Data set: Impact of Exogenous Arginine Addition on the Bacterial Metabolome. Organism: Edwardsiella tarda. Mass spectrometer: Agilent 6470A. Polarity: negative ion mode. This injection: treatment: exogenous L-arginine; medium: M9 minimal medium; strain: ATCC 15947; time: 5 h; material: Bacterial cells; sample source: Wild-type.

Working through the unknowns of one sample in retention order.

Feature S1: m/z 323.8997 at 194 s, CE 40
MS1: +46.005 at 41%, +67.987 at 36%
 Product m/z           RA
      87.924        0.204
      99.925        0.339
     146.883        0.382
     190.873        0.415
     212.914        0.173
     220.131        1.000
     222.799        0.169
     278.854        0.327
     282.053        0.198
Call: Likely inorganic or metal-containing ion. Confidence 0.65.

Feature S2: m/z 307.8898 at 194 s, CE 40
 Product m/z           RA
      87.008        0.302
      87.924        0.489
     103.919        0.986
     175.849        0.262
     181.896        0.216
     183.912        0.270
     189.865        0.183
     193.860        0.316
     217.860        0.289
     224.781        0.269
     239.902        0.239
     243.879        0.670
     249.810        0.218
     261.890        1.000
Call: Likely inorganic or metal-containing ion. Confidence 0.80. The spectrum may be mixed.

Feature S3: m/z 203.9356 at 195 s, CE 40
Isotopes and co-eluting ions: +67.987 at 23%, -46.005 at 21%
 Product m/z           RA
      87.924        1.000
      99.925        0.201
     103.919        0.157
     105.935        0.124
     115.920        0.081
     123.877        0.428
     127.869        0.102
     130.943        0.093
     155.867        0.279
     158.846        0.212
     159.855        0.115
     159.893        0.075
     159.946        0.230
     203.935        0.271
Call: Likely inorganic or metal-containing ion. Confidence 0.80.

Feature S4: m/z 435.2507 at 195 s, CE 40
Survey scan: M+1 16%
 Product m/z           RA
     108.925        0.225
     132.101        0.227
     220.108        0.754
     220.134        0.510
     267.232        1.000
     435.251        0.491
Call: Tentative composition C21H40O7P-. This scan alone may not settle the call. Confidence 0.88.
Peaks:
m/z 267.232 C17H31O2-
m/z 435.251 precursor

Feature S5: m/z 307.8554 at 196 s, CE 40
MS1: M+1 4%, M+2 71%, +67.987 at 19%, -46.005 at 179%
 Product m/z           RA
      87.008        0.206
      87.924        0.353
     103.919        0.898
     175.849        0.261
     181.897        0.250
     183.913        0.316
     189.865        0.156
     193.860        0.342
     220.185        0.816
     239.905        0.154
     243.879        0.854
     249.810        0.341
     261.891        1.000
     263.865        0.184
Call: Likely inorganic or metal-containing ion. Confidence 0.80.

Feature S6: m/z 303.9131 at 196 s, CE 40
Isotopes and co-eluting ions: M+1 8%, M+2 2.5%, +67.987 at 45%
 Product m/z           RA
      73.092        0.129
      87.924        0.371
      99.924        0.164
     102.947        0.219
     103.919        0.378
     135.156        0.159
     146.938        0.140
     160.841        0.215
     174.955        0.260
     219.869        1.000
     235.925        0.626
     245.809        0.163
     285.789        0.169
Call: Likely inorganic or metal-containing ion. Confidence 0.80.

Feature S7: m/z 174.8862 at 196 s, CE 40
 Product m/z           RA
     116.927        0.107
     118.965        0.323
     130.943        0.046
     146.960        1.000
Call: Likely inorganic or metal-containing ion. Confidence 0.80. The spectrum may be mixed.

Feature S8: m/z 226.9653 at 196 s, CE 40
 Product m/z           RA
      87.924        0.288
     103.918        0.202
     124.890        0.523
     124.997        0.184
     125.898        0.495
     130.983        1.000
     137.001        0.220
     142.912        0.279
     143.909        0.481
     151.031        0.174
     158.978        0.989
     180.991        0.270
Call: Likely inorganic or metal-containing ion. Confidence 0.80. The spectrum may be mixed.

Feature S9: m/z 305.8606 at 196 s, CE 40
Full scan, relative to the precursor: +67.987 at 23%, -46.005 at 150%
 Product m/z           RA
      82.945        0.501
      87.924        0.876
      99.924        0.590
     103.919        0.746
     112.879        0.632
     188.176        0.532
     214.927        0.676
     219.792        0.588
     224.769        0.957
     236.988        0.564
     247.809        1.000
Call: Likely inorganic or metal-containing ion. Confidence 0.65.

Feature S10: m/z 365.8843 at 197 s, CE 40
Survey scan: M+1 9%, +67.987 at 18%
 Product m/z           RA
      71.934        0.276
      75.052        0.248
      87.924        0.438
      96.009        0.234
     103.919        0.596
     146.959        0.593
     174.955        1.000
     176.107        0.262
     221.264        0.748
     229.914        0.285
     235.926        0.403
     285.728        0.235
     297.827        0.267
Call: Likely inorganic or metal-containing ion. Confidence 0.80.

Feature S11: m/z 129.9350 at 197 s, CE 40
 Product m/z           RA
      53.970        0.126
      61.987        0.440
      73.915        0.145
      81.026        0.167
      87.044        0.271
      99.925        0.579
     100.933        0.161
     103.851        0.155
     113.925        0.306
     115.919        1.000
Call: Likely inorganic or metal-containing ion. Confidence 0.80. The spectrum may be mixed.

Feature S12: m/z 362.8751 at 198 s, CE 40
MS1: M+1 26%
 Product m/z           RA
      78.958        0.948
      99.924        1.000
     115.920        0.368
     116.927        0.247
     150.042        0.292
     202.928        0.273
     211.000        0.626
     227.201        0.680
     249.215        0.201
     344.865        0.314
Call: Likely inorganic or metal-containing ion. Confidence 0.80.

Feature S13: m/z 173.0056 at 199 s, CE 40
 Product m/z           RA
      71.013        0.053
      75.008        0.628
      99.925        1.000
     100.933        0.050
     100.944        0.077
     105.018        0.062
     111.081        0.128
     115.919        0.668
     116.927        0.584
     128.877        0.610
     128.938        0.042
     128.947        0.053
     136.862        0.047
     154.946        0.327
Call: Likely inorganic or metal-containing ion. Confidence 0.80. The spectrum may be mixed.

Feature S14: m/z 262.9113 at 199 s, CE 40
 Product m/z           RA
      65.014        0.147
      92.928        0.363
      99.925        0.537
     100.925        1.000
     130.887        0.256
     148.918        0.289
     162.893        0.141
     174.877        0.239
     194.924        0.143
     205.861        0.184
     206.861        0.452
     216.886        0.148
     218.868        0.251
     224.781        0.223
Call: Likely inorganic or metal-containing ion. Confidence 0.80. The spectrum may be mixed.

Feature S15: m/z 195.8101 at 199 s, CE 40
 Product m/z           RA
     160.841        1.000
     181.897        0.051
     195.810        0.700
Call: Likely inorganic or metal-containing ion. Confidence 0.80.

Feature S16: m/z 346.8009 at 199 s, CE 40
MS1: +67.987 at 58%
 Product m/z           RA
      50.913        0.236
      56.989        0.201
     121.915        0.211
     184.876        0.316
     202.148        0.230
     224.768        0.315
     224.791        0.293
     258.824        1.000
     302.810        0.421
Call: Likely inorganic or metal-containing ion. Confidence 0.80.

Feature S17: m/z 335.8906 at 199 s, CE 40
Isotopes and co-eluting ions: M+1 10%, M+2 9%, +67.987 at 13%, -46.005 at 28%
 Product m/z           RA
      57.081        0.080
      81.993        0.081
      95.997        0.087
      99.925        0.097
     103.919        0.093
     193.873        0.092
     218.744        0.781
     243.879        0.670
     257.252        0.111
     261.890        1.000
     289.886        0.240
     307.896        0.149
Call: Likely inorganic or metal-containing ion. Confidence 0.80.

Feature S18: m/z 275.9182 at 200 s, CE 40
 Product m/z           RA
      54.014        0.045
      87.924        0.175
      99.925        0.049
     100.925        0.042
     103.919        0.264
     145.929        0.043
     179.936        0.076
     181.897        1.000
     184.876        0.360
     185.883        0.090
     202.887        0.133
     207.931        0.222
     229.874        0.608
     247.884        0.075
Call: Likely inorganic or metal-containing ion. Confidence 0.80. The spectrum may be mixed.

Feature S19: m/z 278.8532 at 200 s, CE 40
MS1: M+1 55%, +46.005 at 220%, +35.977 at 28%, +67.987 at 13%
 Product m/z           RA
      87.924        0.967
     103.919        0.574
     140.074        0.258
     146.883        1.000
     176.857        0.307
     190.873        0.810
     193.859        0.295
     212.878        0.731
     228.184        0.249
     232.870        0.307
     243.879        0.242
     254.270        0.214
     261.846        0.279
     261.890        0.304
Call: Likely inorganic or metal-containing ion. Confidence 0.80.

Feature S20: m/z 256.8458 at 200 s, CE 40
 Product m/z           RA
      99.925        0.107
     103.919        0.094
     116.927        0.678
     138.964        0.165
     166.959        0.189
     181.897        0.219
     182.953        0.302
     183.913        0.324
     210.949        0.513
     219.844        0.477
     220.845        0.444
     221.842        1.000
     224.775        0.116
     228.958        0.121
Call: Likely inorganic or metal-containing ion. Confidence 0.80. The spectrum may be mixed.

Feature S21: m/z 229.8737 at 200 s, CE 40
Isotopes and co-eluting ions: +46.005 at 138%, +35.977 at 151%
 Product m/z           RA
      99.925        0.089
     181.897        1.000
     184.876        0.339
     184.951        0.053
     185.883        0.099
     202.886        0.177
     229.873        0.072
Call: Likely inorganic or metal-containing ion. Confidence 0.80.

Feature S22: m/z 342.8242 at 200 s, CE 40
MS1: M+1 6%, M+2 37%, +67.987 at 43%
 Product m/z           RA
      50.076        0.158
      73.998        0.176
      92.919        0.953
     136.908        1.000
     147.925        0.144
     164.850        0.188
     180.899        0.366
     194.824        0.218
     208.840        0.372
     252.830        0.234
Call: Likely inorganic or metal-containing ion. Confidence 0.80.

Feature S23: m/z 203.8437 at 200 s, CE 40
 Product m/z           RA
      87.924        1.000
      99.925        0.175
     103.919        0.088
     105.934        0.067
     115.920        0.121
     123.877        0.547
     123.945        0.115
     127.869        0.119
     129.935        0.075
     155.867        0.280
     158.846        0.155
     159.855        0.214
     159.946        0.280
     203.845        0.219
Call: Likely inorganic or metal-containing ion. Confidence 0.80. The spectrum may be mixed.

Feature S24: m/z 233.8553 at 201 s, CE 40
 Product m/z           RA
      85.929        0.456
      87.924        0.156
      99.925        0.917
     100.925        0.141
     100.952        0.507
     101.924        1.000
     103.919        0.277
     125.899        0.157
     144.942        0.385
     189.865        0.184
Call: Likely inorganic or metal-containing ion. Confidence 0.80. The spectrum may be mixed.

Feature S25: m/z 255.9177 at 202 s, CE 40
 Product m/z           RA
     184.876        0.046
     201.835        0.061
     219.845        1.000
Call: Likely inorganic or metal-containing ion. Confidence 0.80. The spectrum may be mixed.

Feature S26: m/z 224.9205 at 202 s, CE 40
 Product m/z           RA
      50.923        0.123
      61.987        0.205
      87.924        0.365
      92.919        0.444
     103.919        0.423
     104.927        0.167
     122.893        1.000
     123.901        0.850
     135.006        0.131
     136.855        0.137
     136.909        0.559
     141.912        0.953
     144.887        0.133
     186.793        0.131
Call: Likely inorganic or metal-containing ion. Confidence 0.80. The spectrum may be mixed.

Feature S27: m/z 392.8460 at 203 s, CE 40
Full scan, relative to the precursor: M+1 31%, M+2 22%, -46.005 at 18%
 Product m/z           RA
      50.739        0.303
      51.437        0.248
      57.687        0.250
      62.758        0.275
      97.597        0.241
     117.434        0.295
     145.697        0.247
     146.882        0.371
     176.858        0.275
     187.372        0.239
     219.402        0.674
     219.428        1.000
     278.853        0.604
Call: Likely inorganic or metal-containing ion. This scan alone may not settle the call. Confidence 0.78.

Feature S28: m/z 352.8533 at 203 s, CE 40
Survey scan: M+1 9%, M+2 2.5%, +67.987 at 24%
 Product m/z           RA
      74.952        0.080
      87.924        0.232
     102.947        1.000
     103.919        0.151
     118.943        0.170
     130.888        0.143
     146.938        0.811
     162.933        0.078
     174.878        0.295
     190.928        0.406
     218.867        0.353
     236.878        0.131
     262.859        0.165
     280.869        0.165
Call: Likely inorganic or metal-containing ion. Confidence 0.80.

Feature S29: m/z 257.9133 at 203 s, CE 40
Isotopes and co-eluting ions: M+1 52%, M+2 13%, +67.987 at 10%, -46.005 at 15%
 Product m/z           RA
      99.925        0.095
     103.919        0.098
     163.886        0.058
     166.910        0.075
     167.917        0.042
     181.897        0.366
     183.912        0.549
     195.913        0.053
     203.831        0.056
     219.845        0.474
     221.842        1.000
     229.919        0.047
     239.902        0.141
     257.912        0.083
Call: Likely inorganic or metal-containing ion. Confidence 0.80.
